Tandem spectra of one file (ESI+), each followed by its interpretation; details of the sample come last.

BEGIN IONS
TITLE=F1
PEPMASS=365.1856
365.1863 100 C22H25N2O3+ (precursor)
197.1072 39 C13H13N2+
251.1540 37 C17H19N2+
363.1706 11
323.1389 8 C19H19N2O3+
321.1234 8 C19H17N2O3+
249.1382 8 C17H17N2+
221.1064 5 C15H13N2+
307.1430 5 C19H19N2O2+
182.0836 4 C12H10N2+•
251.1182 4 C16H15N2O+
144.0805 3 C10H10N+
282.1006 3
279.1138 3 C17H15N2O2+
156.0803 3 C11H10N+
279.1457 3
223.1230 3 C15H15N2+
207.0910 2 C14H11N2+
333.1602 2 C21H21N2O2+
335.1386 2 C20H19N2O3+
289.1332 2 C19H17N2O+
273.1389 2 C19H17N2+
END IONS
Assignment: Likely formula C22H24N2O3 ([M+H]+, ion C22H25N2O3+). Estimated probability 0.85. Retention time: 979 s.

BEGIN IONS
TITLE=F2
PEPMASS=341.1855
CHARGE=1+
341.1857 100 C20H25N2O3+ (precursor)
325.1544 14 C19H21N2O3+
281.1645 10 C18H21N2O+
144.0807 9 C10H10N+
301.1404 6
326.1597 5
329.1487 3
282.1683 2
311.1378 1 C18H19N2O3+
322.1267 1
193.0493 1
339.1685 1
327.1665 1
321.1215 1
END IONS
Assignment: Likely formula C20H24N2O3 ([M+H]+, ion C20H25N2O3+). Estimated probability 0.79. Retention time: 981 s.

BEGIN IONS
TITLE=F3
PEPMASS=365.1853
365.1860 100 C22H25N2O3+ (precursor)
197.1072 26 C13H13N2+
251.1544 21 C17H19N2+
323.1387 15 C19H19N2O3+
321.1229 13 C19H17N2O3+
363.1704 13
307.1436 9 C19H19N2O2+
251.1182 8 C16H15N2O+
249.1384 6 C17H17N2+
279.1486 6 C18H19N2O+
282.0995 6 C16H14N2O3+•
182.0839 5 C12H10N2+•
221.1070 4 C15H13N2+
252.1259 4 C16H16N2O+•
144.0810 3 C10H10N+
335.1386 3 C20H19N2O3+
279.1127 3 C17H15N2O2+
339.1732 3
308.1157 2
207.0915 2 C14H11N2+
289.1327 2 C19H17N2O+
351.1341 2
END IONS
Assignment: Likely formula C22H24N2O3 ([M+H]+, ion C22H25N2O3+). Estimated probability 0.85. Retention time: 983 s.

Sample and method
Organism: Mitragyna speciosa
MS platform: Q Exactive Plus
This injection: material: leaf; strain: red vein; method: positive mode, Q Exactive Plus
Dataset: Mitragyna speciosa alkaloid fraction from MeOH crude extract
Tags: Natural Product
